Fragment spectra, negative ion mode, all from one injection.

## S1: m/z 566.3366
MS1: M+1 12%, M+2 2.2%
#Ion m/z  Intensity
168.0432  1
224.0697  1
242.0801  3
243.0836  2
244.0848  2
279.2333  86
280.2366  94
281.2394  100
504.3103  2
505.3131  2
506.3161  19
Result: Likely the lipid LPC 18:2 (C26H50NO7P, [M+HCOO]-). What was isolated is the M+2 isotope of that ion. Eluted at 2.2 min. CE 30.

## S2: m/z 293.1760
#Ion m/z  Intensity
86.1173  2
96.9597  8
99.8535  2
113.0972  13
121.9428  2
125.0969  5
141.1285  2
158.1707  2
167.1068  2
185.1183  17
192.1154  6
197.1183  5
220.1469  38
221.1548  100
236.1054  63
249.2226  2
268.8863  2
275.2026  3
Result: Formula candidates: C17H25O4- (74% of fragment height). If C17H25O4-: assigned ions: 221.1548 C14H21O2-, 197.1183 C11H17O3-, 185.1183 C10H17O3-, 125.0969 C8H13O-, 113.0972 C7H13O-. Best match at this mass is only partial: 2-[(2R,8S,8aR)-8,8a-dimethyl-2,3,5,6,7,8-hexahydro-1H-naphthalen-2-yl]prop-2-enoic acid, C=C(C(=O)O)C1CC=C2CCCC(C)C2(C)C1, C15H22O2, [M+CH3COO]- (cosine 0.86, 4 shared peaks). The spectrum may be mixed. Eluted at 2.3 min. CE 30.

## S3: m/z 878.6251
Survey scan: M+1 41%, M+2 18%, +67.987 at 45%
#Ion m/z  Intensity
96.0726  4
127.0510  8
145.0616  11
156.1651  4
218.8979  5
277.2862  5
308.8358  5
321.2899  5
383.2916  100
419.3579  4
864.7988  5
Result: Not annotated. Eluted at 3.1 min. CE 30.

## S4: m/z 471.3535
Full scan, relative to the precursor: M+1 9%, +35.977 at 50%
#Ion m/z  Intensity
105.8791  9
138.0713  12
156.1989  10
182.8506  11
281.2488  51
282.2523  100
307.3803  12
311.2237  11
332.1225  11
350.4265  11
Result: Ion formula probably C26H48NO6-. What was isolated is the M+1 isotope of that ion. Eluted at 3.6 min. CE 30.

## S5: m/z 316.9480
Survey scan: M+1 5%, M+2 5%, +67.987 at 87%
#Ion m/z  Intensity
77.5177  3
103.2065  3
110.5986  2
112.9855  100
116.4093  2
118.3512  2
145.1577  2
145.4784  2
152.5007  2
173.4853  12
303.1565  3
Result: Likely inorganic or metal-containing ion. This scan alone may not settle the call. Eluted at 3.8 min. CE 30.

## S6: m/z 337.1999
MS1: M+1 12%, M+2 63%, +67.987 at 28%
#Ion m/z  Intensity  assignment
88.9951  4
126.8566  4
150.1867  4
156.0064  4
164.0849  4
214.2015  4
223.2068  16  C15H27O- loss of C2H3NaO4
269.2126  100  C16H29O3- loss of CHNaO2
272.9547  4
298.0200  5
304.9778  5
Result: Ion C17H30NaO5-, likely [M-H+HCOONa]- of C16H30O3; structure open. This ion alone may not settle the call. Eluted at 3.9 min. CE 30.

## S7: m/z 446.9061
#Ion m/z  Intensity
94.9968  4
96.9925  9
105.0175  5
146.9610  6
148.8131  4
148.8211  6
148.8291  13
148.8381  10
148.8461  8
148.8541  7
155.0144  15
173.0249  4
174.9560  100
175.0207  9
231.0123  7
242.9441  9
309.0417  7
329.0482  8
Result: Likely inorganic or metal-containing ion. The spectrum may be mixed. Eluted at 4.0 min. CE 30.

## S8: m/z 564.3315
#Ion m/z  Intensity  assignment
126.0847  3
208.0512  3
242.0804  5  C7H17NO6P-
252.1231  3
254.0965  3
279.2330  100  C18H31O2-
281.2491  22  C18H33O2-
282.2523  42
365.1085  3
384.6966  3
504.3101  9  C25H47NO7P- loss of C2H4O2
Result: Ion C27H51NO9P-, likely [M+HCOO]- of C26H50NO7P; structure open. Class: Glycerophospholipids. The spectrum may be mixed. Eluted at 4.0 min. CE 30.

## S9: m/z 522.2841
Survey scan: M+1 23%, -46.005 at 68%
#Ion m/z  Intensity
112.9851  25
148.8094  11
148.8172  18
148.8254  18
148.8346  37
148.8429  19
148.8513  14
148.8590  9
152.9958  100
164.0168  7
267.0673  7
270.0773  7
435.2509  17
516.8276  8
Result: Ion formula C24H45NO9P-; adduct and structure open. Much of the strong signal is not assigned to this ion. Eluted at 4.4 min. CE 30.

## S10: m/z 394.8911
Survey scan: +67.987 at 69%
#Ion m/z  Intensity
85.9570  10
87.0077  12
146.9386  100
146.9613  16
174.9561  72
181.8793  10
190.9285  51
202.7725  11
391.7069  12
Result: Likely inorganic or metal-containing ion. Eluted at 4.5 min. CE 30.

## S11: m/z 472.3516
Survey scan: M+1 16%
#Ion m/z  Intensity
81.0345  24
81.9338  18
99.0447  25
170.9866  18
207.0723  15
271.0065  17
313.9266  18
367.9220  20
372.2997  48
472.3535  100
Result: Ion formula C30H47O4-; adduct and structure open. What was isolated is the M+1 isotope of that ion. Eluted at 4.5 min. CE 30.

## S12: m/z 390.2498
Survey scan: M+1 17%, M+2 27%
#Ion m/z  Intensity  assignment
86.9325  23
96.8921  20
125.0250  24  C6H5O3-
130.0871  100  C6H12NO2-
145.0480  20
Result: Ion formula probably C19H36NO7-. Eluted at 4.7 min. CE 30.

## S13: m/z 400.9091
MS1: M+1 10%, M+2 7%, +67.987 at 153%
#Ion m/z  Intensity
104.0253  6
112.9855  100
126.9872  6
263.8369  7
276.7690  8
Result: Likely inorganic or metal-containing ion. Eluted at 4.7 min. CE 30.

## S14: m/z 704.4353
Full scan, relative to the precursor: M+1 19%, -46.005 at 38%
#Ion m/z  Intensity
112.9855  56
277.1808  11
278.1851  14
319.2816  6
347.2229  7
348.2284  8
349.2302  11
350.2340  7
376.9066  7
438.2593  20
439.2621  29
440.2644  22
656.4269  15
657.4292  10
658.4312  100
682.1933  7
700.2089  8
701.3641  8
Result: Losses from the precursor: CH2O2 to 658.4312. Eluted at 5.0 min. CE 30.

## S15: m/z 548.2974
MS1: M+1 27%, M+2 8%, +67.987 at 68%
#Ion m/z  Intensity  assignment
79.9166  2
160.1339  3
196.0380  11
210.0538  2
218.9488  3
283.2644  100  C18H35O2-
286.8732  3
326.1221  3
480.3095  22
Result: Tentatively the lipid LPE 18:0 (C23H48NO7P, [M-H+HCOONa]-). This ion alone may not settle the call. Eluted at 5.2 min. CE 30.

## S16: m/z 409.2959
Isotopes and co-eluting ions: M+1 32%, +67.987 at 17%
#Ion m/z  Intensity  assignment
101.8579  4
117.1519  4
129.0553  9  C6H9O3-
163.1753  5
165.1617  4
187.2204  4
200.0733  4
231.8306  4
279.2330  100  C18H31O2- loss of C6H10O3
Result: Ion formula probably C24H41O5-. Eluted at 5.5 min. CE 30.

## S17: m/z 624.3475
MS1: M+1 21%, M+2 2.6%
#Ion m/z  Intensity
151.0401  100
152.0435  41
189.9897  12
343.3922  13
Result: Ion formula probably C33H51O11-. What was isolated is the M+1 isotope of that ion. Eluted at 6.0 min. CE 30.

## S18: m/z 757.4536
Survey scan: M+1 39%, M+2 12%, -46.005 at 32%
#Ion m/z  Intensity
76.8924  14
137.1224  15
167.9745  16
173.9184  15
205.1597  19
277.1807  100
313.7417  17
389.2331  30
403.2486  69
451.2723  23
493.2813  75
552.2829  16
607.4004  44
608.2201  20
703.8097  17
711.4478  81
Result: Losses from the precursor: CH2O2 to 711.4478. Formula candidates: C43H65O11- (64% of fragment height). If C43H65O11-: main product ions: 711.4478 C42H63O9-, 607.4004 C38H55O6-, 493.2813 C27H41O8-, 451.2723 C25H39O7-, 403.2486 C24H35O5-, 389.2331 C23H33O5-, 277.1807 C17H25O3-, 205.1597 C14H21O-. Eluted at 6.1 min. CE 30.

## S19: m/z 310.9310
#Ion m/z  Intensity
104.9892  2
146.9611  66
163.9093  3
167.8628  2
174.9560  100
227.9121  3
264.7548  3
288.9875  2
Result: Likely inorganic or metal-containing ion. The spectrum may be mixed. Eluted at 6.4 min. CE 30.

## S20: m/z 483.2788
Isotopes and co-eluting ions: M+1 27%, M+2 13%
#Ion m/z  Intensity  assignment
79.9568  3
99.9109  3
172.9013  3
236.9903  3
279.2328  4  C18H31O2-
283.2646  23  C18H35O2-
443.3542  3
483.2789  100  C26H43O6S- precursor
Result: Ion formula probably C26H43O6S-. Eluted at 6.5 min. CE 30.
Structure candidates for C26H44O6S [M-H]-, most likely first: CCCc1c(OC)c(OC)c(S(=O)(=O)O)c2c1OC(C)(CC(C)C)C2C(C)(C)CC(C)(C)C, p=0.19 | not listed, p=0.81

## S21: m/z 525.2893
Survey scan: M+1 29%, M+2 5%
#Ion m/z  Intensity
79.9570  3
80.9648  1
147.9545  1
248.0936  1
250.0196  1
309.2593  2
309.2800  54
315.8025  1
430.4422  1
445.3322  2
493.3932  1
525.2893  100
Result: Formula candidates: C28H45O7S- (68% of fragment height). Eluted at 6.5 min. CE 30.

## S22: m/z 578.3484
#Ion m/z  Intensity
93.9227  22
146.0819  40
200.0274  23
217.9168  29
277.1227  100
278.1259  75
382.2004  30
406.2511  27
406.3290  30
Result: Formula candidates: C28H53NO9P- (82% of fragment height). If right, neutral C28H54NO9P, [M-H]-. If C28H53NO9P-: main product ions: 382.2004 C16H33NO7P-, 277.1227 C19H17O2-, 146.0819 C6H12NO3-. The spectrum may be mixed. Eluted at 6.6 min. CE 30.

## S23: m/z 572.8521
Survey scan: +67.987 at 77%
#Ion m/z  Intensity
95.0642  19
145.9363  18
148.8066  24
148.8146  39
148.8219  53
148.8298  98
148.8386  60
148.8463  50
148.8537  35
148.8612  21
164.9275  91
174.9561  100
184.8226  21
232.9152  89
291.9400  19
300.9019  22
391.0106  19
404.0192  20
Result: Likely inorganic or metal-containing ion. Eluted at 6.6 min. CE 30.

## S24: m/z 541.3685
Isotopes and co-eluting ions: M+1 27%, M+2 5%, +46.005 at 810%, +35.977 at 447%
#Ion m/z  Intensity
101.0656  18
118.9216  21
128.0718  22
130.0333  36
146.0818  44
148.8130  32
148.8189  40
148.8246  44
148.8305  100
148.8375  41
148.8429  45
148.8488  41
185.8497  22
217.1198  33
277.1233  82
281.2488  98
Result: Ion formula probably C29H53N2O5S-. This ion alone may not settle the call. Much of the strong signal is not assigned to this ion. Eluted at 6.6 min. CE 30.

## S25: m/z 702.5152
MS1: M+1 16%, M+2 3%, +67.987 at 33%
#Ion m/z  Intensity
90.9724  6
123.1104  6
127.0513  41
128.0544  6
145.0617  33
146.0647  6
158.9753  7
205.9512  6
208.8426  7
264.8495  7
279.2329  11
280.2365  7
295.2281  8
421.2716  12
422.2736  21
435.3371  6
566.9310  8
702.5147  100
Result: Unassigned. Eluted at 6.9 min. CE 30.

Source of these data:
Organism: Helicoverpa armigera
Mass spectrometer: Thermo Fusion Tribrid Orbitrap
Study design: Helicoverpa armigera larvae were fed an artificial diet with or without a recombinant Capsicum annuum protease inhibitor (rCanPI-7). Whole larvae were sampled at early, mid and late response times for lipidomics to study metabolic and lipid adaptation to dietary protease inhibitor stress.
Medium: artificial diet
Material: whole larvae
Method: negative mode
Treatment: artificial diet (control)
Time: mid response (12-24 h)
Data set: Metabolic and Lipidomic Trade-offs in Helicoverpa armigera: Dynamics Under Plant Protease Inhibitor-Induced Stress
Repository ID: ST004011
